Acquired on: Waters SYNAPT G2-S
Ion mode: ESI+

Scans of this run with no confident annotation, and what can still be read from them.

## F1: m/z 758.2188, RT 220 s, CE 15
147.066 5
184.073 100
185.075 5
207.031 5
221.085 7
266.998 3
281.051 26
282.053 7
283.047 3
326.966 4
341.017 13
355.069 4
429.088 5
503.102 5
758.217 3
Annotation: Likely siloxane background ion. The spectrum may be mixed.

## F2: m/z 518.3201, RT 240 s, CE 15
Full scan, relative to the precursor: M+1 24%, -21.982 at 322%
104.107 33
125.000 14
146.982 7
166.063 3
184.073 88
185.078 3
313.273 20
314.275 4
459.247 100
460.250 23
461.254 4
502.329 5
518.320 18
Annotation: A weak lead: LPC 16:0, C24H50NO7P, [M+Na]+.
Peak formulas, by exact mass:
518.320 C24H50NNaO7P+ (precursor)
459.247 C21H41NaO7P+ (loss of C3H9N)
313.273 C19H37O3+
146.982 C2H5NaO4P+
104.107 C5H14NO+

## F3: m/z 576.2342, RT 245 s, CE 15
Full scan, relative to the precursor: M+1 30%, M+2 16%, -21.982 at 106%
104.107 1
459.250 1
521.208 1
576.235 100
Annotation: Ion formula probably C26H44KNNaO7S+. This ion alone may not settle the call.
Peak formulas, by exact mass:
576.235 C26H44KNNaO7S+ (precursor)
104.107 C5H14NO+

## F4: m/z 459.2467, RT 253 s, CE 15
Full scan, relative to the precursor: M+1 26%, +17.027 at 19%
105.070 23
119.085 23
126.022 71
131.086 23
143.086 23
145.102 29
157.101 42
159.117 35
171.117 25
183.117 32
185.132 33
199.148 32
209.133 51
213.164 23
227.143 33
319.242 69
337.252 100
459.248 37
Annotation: Ranked ion formulas (unconfirmed): C25H35N2O6+ 0.34. Fragments with one fitting formula: 171.117 C13H15+, 159.117 C12H15+, 157.101 C12H13+, 145.102 C11H13+, 143.086 C11H11+, 131.086 C10H11+, 119.085 C9H11+, 105.070 C8H9+.

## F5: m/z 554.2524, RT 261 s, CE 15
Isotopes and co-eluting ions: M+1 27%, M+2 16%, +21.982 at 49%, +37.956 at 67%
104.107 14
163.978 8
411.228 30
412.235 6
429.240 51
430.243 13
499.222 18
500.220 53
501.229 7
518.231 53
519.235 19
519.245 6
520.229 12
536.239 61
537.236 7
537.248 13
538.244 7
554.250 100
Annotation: Mass differences fit 2 H2O to 518.231. Fragments with one fitting formula: 104.107 C5H14NO+.

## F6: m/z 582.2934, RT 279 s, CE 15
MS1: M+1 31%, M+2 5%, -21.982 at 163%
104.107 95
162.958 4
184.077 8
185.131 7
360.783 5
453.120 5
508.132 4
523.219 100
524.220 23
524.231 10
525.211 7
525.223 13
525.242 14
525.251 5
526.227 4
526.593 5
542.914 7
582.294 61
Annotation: Ion formula probably C28H50KNO7P+. This ion alone may not settle the call.

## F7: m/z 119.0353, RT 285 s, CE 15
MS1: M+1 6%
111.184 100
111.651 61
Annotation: Ion formula probably C5H3N4+. Possibly formed in the source. Much of the strong signal is not assigned to this ion.

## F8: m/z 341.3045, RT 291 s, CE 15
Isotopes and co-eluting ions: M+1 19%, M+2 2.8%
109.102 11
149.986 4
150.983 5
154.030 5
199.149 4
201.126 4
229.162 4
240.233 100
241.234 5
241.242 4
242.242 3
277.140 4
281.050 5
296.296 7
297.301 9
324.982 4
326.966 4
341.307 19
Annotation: Ion formula probably C21H41O3+. Possibly formed in the source. Much of the strong signal is not assigned to this ion.

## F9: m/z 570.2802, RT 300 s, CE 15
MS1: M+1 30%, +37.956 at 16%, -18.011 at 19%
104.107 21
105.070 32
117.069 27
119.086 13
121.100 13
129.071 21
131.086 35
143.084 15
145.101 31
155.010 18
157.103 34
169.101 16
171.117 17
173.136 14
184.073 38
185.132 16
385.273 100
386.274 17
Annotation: Probably LPS 22:6, C28H44NO9P, as [M+H]+.
Peak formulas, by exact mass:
185.132 C14H17+
184.073 C5H15NO4P+
171.117 C13H15+
169.101 C13H13+
155.010 C3H8O5P+
145.101 C11H13+
131.086 C10H11+
129.071 C10H9+
121.100 C9H13+
119.086 C9H11+
117.069 C9H9+
105.070 C8H9+
104.107 C5H14NO+

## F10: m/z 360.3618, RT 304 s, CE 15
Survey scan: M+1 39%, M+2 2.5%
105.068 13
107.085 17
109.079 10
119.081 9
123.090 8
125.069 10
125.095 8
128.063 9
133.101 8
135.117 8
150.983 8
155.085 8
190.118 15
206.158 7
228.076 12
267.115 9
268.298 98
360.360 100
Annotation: Ion formula probably C25H46N+.

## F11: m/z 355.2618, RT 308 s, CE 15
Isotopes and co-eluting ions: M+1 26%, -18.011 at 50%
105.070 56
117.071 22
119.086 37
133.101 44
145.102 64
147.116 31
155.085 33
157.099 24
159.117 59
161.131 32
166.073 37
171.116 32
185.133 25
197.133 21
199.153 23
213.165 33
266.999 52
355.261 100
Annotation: The ion is C24H35O2+. A better scan would help confirm this.

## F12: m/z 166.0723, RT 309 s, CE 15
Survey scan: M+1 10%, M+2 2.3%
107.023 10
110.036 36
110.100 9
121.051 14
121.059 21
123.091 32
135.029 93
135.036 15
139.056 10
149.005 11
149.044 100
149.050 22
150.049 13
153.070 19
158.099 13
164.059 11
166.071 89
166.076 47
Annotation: C6H8N5O+; most likely C6H7N5O as [M+H]+. No structure assigned.

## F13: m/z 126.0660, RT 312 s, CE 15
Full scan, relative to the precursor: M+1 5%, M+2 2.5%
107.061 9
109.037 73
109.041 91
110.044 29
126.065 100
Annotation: Ion formula probably C5H8N3O+. A better scan would help confirm this.

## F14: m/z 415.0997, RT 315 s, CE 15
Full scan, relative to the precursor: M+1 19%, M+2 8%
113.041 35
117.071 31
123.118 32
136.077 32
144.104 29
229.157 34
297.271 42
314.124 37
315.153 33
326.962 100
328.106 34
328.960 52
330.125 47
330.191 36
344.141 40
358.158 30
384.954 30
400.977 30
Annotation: The ion is C17H20KN4O6+. This ion alone may not settle the call. Much of the strong signal is not assigned to this ion.

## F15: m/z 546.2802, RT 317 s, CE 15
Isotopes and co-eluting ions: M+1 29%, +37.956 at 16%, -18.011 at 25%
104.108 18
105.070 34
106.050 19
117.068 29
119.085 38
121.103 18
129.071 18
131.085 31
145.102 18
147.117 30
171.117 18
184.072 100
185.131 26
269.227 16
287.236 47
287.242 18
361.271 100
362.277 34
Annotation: Fragments with one fitting formula: 171.117 C13H15+, 147.117 C11H15+, 145.102 C11H13+, 131.085 C10H11+, 129.071 C10H9+, 119.085 C9H11+, 106.050 C3H8NO3+, 105.070 C8H9+, 104.108 C5H14NO+.

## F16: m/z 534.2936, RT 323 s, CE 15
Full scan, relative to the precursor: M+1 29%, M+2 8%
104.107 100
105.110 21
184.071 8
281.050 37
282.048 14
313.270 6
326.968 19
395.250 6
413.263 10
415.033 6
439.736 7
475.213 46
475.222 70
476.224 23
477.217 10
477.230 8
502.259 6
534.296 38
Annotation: Probably LPC 16:0, C24H50NO7P, as [M+K]+. A better scan would help confirm this.
Peak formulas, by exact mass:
534.296 C24H50KNO7P+ (precursor)
475.222 C21H41KO7P+ (loss of C3H9N)
104.107 C5H14NO+

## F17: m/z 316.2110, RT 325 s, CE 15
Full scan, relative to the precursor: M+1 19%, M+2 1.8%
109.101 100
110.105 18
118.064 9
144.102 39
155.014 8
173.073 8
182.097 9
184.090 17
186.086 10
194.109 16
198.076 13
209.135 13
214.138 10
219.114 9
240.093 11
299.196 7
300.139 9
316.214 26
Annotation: [M+H]+ of C16H29NO5; best candidate, uncertain: COC(=O)CCC(=O)OCCN1C(C)(C)CC(O)CC1(C)C. Likely class: Fatty Acyls. A better scan would help confirm this.
Peak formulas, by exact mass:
316.214 C16H30NO5+ (precursor)
144.102 C7H14NO2+ (loss of C9H16O3)
118.064 C8H8N+ (loss of C8H22O5)
109.101 C8H13+
Chance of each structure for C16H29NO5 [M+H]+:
COC(=O)CCC(=O)OCCN1C(C)(C)CC(O)CC1(C)C 67%
C=C(CC(=O)OC)OOCCN1C(C)(C)CC(O)CC1(C)C 3%
other 30%

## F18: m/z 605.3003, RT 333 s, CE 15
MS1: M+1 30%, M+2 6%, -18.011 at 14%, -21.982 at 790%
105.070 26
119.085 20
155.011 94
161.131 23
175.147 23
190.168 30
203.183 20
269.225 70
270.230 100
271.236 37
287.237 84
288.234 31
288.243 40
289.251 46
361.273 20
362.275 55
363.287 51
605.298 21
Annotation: Fragments with one fitting formula: 119.085 C9H11+, 105.070 C8H9+.

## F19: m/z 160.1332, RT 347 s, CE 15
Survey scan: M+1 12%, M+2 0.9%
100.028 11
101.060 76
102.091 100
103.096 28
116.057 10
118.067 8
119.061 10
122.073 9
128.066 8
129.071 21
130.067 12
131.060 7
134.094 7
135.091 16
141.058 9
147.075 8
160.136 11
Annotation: The ion is C8H18NO2+. A better scan would help confirm this.
Peak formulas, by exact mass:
102.091 C5H12NO+ (loss of C3H6O)
101.060 C5H9O2+ (loss of C3H9N)

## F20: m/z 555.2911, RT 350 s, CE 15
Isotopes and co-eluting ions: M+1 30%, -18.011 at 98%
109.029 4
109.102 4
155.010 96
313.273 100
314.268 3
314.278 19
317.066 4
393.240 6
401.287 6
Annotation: A weak lead: LPI 16:0, C25H49O12P, [M+H-H2O]+.
Peak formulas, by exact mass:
393.240 C19H38O6P+ (loss of C6H10O5)
313.273 C19H37O3+
155.010 C3H8O5P+
109.029 C6H5O2+

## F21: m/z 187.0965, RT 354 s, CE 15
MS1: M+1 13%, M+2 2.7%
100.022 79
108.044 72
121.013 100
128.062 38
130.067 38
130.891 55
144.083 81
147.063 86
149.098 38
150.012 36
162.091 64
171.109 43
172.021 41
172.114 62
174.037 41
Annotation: Ion formula probably C9H15O4+. Possibly formed in the source. Much of the strong signal is not assigned to this ion.

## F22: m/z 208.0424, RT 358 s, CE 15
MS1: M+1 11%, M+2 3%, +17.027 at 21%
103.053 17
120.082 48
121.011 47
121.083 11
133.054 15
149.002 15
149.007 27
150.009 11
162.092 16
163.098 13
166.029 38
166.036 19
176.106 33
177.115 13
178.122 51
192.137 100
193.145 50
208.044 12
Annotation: Ion formula probably C10H10NO2S+. This spectrum alone may not be enough to confirm it. Much of the strong signal is not assigned to this ion.

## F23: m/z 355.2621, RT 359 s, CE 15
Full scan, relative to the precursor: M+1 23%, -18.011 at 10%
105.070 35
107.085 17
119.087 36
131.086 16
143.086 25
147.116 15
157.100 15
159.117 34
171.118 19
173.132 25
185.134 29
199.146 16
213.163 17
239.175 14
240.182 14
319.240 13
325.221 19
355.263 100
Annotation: The ion is C24H35O2+.
Peak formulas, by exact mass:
355.263 C24H35O2+ (precursor)
319.240 C24H31+ (loss of 2 H2O)
213.163 C16H21+ (loss of C8H14O2)
185.134 C14H17+ (loss of C10H18O2)
173.132 C13H17+ (loss of C11H18O2)
159.117 C12H15+ (loss of C12H20O2)
147.116 C11H15+
143.086 C11H11+
131.086 C10H11+
107.085 C8H11+
105.070 C8H9+
Chance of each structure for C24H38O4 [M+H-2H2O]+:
Apocholic acid, CC(CCC(=O)O)C1CCC2=C3CCC4CC(O)CCC4(C)C3CC(O)C21C 30%
3alpha,7beta-Dihydroxy-5beta-chol-22-en-24-oic Acid, CC(C=CC(=O)O)C1CCC2C3C(O)CC4CC(O)CCC4(C)C3CCC12C 6%
other 64%

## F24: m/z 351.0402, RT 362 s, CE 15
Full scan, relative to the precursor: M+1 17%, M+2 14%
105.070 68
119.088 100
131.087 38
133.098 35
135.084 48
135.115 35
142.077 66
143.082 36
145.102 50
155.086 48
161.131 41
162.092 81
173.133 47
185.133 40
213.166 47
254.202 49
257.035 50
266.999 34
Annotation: The ion is C13H16KN2O5S+. This ion alone may not settle the call.

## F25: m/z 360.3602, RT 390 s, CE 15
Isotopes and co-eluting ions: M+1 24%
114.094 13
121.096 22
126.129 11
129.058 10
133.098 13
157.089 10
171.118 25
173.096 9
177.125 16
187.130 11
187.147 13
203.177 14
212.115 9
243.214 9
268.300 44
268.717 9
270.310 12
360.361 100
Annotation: No annotation.
